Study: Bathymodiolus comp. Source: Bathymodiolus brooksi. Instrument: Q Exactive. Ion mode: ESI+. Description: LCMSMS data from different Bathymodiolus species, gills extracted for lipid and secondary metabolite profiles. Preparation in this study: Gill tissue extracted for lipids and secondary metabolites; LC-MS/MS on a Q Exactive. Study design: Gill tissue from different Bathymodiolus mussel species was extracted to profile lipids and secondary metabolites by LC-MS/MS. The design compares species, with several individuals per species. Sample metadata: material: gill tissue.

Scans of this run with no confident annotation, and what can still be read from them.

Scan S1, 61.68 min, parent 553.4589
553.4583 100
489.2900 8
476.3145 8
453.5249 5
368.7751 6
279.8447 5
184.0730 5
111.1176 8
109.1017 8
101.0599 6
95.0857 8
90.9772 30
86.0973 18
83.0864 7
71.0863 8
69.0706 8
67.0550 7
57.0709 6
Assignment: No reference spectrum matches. No confident formula. Fragments with one fitting formula: 111.1176 C8H15+, 109.1017 C8H13+, 101.0599 C5H9O2+, 95.0857 C7H11+.

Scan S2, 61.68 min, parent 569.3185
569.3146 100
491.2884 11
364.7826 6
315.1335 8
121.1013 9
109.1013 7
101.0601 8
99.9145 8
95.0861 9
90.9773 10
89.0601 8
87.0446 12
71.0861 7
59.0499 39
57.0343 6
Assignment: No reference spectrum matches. No confident formula. Fragments with one fitting formula: 121.1013 C9H13+, 109.1013 C8H13+, 101.0601 C5H9O2+, 95.0861 C7H11+, 89.0601 C4H9O2+, 87.0446 C4H7O2+, 71.0861 C5H11+.

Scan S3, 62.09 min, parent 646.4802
520.5051 8
502.4903 15
362.2444 17
285.2424 100 C17H33O3+
264.2682 7
123.1170 7 C9H15+
109.1016 14 C8H13+
95.0860 20 C7H11+
90.9769 8
89.0602 8
85.1018 14 C6H13+
83.0861 6 C6H11+
81.0703 16 C6H9+
71.0861 9 C5H11+
69.0704 9 C5H9+
67.0549 8 C5H7+
59.0500 28 C3H7O+
57.0706 14 C4H9+
Assignment: Best ion formula, uncertain: C35H69NO7P+. Estimated probability 0.74.

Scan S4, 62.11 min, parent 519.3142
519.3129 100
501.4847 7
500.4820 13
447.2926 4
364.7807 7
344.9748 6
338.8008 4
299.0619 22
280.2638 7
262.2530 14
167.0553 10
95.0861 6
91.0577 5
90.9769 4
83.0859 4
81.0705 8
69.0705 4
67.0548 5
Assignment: Likely siloxane background ion. A better scan would help confirm this. Estimated probability 0.93.

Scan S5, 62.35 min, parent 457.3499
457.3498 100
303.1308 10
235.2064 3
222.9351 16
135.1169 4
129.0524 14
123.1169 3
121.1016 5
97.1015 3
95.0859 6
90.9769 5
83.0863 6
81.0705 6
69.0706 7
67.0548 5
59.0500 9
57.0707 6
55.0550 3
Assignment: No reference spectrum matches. No confident formula. Fragments with one fitting formula: 135.1169 C10H15+, 123.1169 C9H15+, 121.1016 C9H13+, 97.1015 C7H13+, 95.0859 C7H11+, 81.0705 C6H9+, 67.0548 C5H7+.

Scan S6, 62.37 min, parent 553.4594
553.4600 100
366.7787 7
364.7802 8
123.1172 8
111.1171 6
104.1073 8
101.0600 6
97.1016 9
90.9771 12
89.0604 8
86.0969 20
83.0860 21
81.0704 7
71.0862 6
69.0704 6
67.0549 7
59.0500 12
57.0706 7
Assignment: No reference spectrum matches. No confident formula. Fragments with one fitting formula: 123.1172 C9H15+, 111.1171 C8H15+, 104.1073 C5H14NO+, 101.0600 C5H9O2+, 97.1016 C7H13+, 89.0604 C4H9O2+, 86.0969 C5H12N+, 83.0860 C6H11+, 81.0704 C6H9+, 71.0862 C5H11+, 69.0704 C5H9+, 67.0549 C5H7+.

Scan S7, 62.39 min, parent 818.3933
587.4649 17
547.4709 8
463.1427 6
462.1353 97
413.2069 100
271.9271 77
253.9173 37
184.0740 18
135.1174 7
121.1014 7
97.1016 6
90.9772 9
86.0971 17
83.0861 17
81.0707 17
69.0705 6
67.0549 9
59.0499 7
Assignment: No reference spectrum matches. No confident formula. Fragments with one fitting formula: 135.1174 C10H15+, 121.1014 C9H13+, 97.1016 C7H13+, 86.0971 C5H12N+, 83.0861 C6H11+, 69.0705 C5H9+, 67.0549 C5H7+.

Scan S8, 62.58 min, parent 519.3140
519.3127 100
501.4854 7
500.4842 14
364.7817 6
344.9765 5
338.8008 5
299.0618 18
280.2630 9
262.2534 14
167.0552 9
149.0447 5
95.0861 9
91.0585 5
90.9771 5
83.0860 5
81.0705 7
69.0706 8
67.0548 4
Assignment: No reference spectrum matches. No confident formula. Fragments with one fitting formula: 149.0447 C5H9O5+, 95.0861 C7H11+, 83.0860 C6H11+, 81.0705 C6H9+, 67.0548 C5H7+.

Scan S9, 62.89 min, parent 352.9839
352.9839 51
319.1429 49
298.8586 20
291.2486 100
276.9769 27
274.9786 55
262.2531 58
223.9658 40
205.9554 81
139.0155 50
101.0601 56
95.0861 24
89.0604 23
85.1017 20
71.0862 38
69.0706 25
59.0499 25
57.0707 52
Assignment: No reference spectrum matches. No confident formula. Fragments with one fitting formula: 101.0601 C5H9O2+, 95.0861 C7H11+, 89.0604 C4H9O2+, 85.1017 C6H13+, 71.0862 C5H11+.

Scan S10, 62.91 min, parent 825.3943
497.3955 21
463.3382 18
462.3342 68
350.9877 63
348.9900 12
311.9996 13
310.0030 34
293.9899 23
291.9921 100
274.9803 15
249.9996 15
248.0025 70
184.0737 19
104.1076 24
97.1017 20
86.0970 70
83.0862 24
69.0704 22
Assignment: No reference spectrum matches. No confident formula. Fragments with one fitting formula: 104.1076 C5H14NO+, 97.1017 C7H13+, 86.0970 C5H12N+, 83.0862 C6H11+, 69.0704 C5H9+.

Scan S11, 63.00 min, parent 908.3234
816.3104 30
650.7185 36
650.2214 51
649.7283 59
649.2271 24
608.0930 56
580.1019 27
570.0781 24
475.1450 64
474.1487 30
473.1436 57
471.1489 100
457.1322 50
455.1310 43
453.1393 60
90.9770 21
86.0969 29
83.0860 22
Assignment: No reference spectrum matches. No confident formula. Fragments with one fitting formula: 86.0969 C5H12N+, 83.0860 C6H11+.

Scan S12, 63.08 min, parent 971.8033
732.4517 4
612.7457 2
612.2510 8
611.7547 14
611.2543 19
610.7568 25
610.2574 10
609.7556 8
498.4005 14
497.3968 100 C31H54NaO3+
462.3347 5
413.2086 2
104.1071 2
86.0969 7
Assignment: [2M+Na]+ of C31H54O3; a weak lead is octadecyl 3-(3-tert-butyl-4-hydroxyphenyl)propanoate, CCCCCCCCCCCCCCCCCCOC(=O)CCc1ccc(O)c(C(C)(C)C)c1 or something close to it. Class: Fatty Acyls. This ion alone may not settle the call. Estimated probability 0.64.

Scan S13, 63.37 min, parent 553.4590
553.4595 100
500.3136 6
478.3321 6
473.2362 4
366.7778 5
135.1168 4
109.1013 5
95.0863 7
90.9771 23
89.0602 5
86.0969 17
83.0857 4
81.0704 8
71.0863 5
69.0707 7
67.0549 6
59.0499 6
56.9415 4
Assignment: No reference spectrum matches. No confident formula. Fragments with one fitting formula: 109.1013 C8H13+, 95.0863 C7H11+, 89.0602 C4H9O2+, 86.0969 C5H12N+, 83.0857 C6H11+, 81.0704 C6H9+, 67.0549 C5H7+.

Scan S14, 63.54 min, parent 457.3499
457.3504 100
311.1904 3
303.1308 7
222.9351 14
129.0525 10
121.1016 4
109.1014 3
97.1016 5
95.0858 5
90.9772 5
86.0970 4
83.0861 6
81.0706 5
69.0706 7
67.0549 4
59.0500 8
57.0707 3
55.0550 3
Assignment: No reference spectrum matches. No confident formula. Fragments with one fitting formula: 121.1016 C9H13+, 109.1014 C8H13+, 97.1016 C7H13+, 95.0858 C7H11+, 86.0970 C5H12N+, 83.0861 C6H11+, 81.0706 C6H9+.

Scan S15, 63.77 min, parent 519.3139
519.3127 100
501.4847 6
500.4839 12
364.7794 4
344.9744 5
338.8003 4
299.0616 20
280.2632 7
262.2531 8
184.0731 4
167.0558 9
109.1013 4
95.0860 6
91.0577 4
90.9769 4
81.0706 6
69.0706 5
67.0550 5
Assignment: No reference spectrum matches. No confident formula. Fragments with one fitting formula: 109.1013 C8H13+, 95.0860 C7H11+, 81.0706 C6H9+.

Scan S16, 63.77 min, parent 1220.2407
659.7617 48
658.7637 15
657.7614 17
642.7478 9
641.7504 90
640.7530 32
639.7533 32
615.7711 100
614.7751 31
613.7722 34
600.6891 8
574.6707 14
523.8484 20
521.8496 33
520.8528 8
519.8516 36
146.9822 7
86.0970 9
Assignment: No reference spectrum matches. No confident formula. Fragments with one fitting formula: 86.0970 C5H12N+.

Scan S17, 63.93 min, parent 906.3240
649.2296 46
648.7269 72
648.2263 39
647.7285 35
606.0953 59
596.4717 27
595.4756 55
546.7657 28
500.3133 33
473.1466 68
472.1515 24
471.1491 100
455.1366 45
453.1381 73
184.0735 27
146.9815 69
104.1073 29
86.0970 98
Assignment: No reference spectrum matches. No confident formula. Fragments with one fitting formula: 104.1073 C5H14NO+, 86.0970 C5H12N+.

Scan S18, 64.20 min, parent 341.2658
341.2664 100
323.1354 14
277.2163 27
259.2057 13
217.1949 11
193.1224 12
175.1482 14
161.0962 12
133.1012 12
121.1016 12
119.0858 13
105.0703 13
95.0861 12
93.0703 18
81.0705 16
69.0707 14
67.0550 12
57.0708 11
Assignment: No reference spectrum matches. No confident formula. Fragments with one fitting formula: 133.1012 C10H13+, 121.1016 C9H13+, 119.0858 C9H11+, 105.0703 C8H9+, 95.0861 C7H11+, 93.0703 C7H9+, 81.0705 C6H9+.

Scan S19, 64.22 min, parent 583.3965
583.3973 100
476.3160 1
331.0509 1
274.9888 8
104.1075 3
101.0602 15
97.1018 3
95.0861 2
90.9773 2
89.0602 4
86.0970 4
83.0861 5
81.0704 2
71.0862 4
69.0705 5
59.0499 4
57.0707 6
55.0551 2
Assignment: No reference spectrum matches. No confident formula. Fragments with one fitting formula: 104.1075 C5H14NO+, 101.0602 C5H9O2+, 97.1018 C7H13+, 95.0861 C7H11+, 89.0602 C4H9O2+, 86.0970 C5H12N+, 83.0861 C6H11+, 81.0704 C6H9+, 71.0862 C5H11+, 69.0705 C5H9+.

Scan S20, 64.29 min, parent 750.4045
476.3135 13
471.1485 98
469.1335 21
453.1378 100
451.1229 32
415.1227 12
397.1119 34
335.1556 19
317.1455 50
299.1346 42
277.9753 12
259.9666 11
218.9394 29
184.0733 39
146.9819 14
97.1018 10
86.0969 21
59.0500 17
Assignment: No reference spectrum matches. No confident formula. Fragments with one fitting formula: 97.1018 C7H13+, 86.0969 C5H12N+.

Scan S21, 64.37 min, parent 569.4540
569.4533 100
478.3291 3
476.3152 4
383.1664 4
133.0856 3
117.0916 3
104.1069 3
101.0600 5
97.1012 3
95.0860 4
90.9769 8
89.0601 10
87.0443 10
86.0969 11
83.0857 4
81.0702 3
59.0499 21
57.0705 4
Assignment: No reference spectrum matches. No confident formula. Fragments with one fitting formula: 117.0916 C6H13O2+, 104.1069 C5H14NO+, 101.0600 C5H9O2+, 97.1012 C7H13+, 95.0860 C7H11+, 89.0601 C4H9O2+, 87.0443 C4H7O2+, 86.0969 C5H12N+, 83.0857 C6H11+, 81.0702 C6H9+, 57.0705 C4H9+.

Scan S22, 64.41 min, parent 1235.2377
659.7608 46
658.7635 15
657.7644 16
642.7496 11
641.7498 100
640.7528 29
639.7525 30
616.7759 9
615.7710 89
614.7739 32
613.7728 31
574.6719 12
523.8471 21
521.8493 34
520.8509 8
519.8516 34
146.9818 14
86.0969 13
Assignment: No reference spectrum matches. No confident formula. Fragments with one fitting formula: 86.0969 C5H12N+.

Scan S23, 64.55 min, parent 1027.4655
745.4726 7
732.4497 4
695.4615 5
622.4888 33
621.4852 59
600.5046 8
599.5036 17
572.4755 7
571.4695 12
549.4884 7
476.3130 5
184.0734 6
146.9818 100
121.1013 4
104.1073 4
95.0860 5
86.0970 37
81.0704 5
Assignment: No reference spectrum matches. No confident formula. Fragments with one fitting formula: 86.0970 C5H12N+, 81.0704 C6H9+.

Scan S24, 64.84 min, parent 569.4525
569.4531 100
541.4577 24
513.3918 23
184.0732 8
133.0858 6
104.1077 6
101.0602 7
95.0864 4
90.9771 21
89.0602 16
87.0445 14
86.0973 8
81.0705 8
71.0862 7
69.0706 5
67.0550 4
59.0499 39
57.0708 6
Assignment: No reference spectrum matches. No confident formula. Mass differences fit C4H8 to 513.3918. Fragments with one fitting formula: 104.1077 C5H14NO+, 101.0602 C5H9O2+, 89.0602 C4H9O2+, 87.0445 C4H7O2+, 81.0705 C6H9+, 71.0862 C5H11+, 69.0706 C5H9+.

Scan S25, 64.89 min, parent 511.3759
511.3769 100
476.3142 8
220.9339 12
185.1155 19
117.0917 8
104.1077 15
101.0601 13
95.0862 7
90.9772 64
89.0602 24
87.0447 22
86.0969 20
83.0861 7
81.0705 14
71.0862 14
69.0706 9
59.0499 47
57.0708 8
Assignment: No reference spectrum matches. No confident formula. Fragments with one fitting formula: 117.0917 C6H13O2+, 104.1077 C5H14NO+, 101.0601 C5H9O2+, 95.0862 C7H11+, 89.0602 C4H9O2+, 87.0447 C4H7O2+, 86.0969 C5H12N+, 83.0861 C6H11+, 81.0705 C6H9+, 71.0862 C5H11+, 69.0706 C5H9+.
